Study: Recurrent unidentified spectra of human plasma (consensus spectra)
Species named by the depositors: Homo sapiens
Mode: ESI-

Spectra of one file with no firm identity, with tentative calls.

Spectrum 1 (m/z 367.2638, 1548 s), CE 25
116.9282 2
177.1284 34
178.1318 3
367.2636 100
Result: C25H35O2-; most likely C25H36O2 as [M-H]-. No structure assigned.
Chance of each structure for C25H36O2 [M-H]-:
  2,2'-Methylenebis(6-tert-butyl-4-ethylphenol), CCc1cc(Cc2cc(CC)cc(C(C)(C)C)c2O)c(O)c(C(C)(C)C)c1: 21%
  not listed: 79%

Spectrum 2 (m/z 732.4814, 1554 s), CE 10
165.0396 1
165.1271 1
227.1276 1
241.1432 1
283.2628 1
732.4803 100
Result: Fragments: 283.2628 C18H35O2-, 241.1432 C13H21O4-. Tentative composition C38H71NO10P-. Class: Glycerophospholipids.

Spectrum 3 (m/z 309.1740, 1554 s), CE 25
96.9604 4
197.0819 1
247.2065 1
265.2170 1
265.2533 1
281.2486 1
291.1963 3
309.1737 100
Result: The ion is C14H29O5S-. This scan alone may not settle the call.
